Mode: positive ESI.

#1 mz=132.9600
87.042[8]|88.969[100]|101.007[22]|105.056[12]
Reads as inorganic or metal-containing ion. This scan alone may not settle the call. Confidence 0.78. Eluted at 573 s.

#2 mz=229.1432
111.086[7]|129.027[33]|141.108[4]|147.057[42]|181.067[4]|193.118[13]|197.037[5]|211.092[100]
Ion formula C12H21O4+; adduct and structure open. This scan alone may not settle the call. Much of the strong signal is not assigned to this ion. Eluted at 573 s.

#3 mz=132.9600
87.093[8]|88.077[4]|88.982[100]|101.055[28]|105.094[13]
Reads as inorganic or metal-containing ion. This scan alone may not settle the call. Confidence 0.78. Eluted at 574 s.

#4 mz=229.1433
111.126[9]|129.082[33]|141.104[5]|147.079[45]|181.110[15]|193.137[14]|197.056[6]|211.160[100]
Tentative composition C12H21O4+. This scan alone may not settle the call. Much of the strong signal is not assigned to this ion. Eluted at 574 s.

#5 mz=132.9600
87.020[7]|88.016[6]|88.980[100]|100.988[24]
Reads as inorganic or metal-containing ion. This scan alone may not settle the call. Confidence 0.78. Eluted at 575 s.

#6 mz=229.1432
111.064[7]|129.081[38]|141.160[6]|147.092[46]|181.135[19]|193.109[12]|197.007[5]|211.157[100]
Ion formula C12H21O4+; adduct and structure open. This scan alone may not settle the call. Much of the strong signal is not assigned to this ion. Eluted at 575 s.

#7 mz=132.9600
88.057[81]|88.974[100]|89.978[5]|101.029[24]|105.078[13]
Reads as inorganic or metal-containing ion. This scan alone may not settle the call. Confidence 0.78. Eluted at 576 s.

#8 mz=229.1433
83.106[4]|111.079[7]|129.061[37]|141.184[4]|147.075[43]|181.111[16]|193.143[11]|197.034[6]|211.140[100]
Ion formula C12H21O4+; adduct and structure open. This scan alone may not settle the call. Much of the strong signal is not assigned to this ion. Eluted at 576 s.

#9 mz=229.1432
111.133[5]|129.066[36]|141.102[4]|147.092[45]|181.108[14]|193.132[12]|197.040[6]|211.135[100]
Tentative composition C12H21O4+. This scan alone may not settle the call. Much of the strong signal is not assigned to this ion. Eluted at 577 s.

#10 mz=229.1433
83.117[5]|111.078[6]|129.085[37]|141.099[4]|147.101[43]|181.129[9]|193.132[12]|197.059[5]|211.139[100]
Tentative composition C12H21O4+. This scan alone may not settle the call. Much of the strong signal is not assigned to this ion. Eluted at 578 s.

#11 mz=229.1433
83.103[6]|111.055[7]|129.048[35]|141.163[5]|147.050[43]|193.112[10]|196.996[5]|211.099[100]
Tentative composition C12H21O4+. This scan alone may not settle the call. Much of the strong signal is not assigned to this ion. Eluted at 580 s.

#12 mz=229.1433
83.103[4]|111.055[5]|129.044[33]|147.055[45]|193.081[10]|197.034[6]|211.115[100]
Ion formula C12H21O4+; adduct and structure open. This scan alone may not settle the call. Much of the strong signal is not assigned to this ion. Eluted at 581 s.

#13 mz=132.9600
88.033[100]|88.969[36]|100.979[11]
Reads as inorganic or metal-containing ion. This scan alone may not settle the call. Confidence 0.78. Eluted at 582 s.

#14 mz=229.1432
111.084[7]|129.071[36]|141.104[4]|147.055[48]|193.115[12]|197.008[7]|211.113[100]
Ion formula C12H21O4+; adduct and structure open. This scan alone may not settle the call. Much of the strong signal is not assigned to this ion. Eluted at 582 s.

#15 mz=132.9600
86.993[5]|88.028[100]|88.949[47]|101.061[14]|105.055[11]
Reads as inorganic or metal-containing ion. This scan alone may not settle the call. Confidence 0.78. Eluted at 583 s.

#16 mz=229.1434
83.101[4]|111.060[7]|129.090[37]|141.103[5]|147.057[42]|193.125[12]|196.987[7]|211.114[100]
Ion formula C12H21O4+; adduct and structure open. This scan alone may not settle the call. Much of the strong signal is not assigned to this ion. Eluted at 583 s.

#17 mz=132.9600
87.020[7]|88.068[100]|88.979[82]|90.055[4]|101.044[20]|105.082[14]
Reads as inorganic or metal-containing ion. This scan alone may not settle the call. Confidence 0.78. Eluted at 584 s.

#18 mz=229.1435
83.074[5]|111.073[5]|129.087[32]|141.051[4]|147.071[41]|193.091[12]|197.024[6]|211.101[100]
Tentative composition C12H21O4+. This scan alone may not settle the call. Much of the strong signal is not assigned to this ion. Eluted at 584 s.

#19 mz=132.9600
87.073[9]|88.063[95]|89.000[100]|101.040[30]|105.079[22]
Reads as inorganic or metal-containing ion. This scan alone may not settle the call. Confidence 0.78. Eluted at 585 s.

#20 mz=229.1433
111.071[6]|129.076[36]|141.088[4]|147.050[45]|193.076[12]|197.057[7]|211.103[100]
Tentative composition C12H21O4+. This scan alone may not settle the call. Much of the strong signal is not assigned to this ion. Eluted at 585 s.

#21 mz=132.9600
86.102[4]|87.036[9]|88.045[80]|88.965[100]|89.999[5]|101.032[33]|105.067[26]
Reads as inorganic or metal-containing ion. This scan alone may not settle the call. Confidence 0.78. Eluted at 586 s.

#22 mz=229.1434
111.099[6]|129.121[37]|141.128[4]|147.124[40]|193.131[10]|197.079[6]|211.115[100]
Tentative composition C12H21O4+. This scan alone may not settle the call. Much of the strong signal is not assigned to this ion. Eluted at 586 s.

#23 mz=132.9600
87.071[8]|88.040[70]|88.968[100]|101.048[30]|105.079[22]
Reads as inorganic or metal-containing ion. This scan alone may not settle the call. Confidence 0.78. Eluted at 587 s.

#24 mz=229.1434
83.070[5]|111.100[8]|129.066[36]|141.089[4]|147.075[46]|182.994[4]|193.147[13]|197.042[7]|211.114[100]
Tentative composition C12H21O4+. This scan alone may not settle the call. Much of the strong signal is not assigned to this ion. Eluted at 587 s.

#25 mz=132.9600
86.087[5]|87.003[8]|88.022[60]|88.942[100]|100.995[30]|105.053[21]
Reads as inorganic or metal-containing ion. This scan alone may not settle the call. Confidence 0.78. Eluted at 588 s.

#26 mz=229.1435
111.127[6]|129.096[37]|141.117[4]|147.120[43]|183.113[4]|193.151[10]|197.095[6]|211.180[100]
Tentative composition C12H21O4+. This scan alone may not settle the call. Much of the strong signal is not assigned to this ion. Eluted at 588 s.

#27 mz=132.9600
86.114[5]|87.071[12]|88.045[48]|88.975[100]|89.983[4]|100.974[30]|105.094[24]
Reads as inorganic or metal-containing ion. This scan alone may not settle the call. Confidence 0.78. Eluted at 589 s.

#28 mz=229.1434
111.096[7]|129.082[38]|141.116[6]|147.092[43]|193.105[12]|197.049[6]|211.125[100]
Tentative composition C12H21O4+. This scan alone may not settle the call. Much of the strong signal is not assigned to this ion. Eluted at 590 s.

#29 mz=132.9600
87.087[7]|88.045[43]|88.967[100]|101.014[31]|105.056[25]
Reads as inorganic or metal-containing ion. This scan alone may not settle the call. Confidence 0.78. Eluted at 590 s.

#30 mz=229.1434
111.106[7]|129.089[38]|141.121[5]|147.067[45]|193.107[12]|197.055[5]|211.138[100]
Ion formula C12H21O4+; adduct and structure open. This scan alone may not settle the call. Much of the strong signal is not assigned to this ion. Eluted at 591 s.

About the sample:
Source: Homo sapiens
Mass spectrometer: LTQ Orbitrap Velos (Thermo Scientific)
Material: maternal plasma
Data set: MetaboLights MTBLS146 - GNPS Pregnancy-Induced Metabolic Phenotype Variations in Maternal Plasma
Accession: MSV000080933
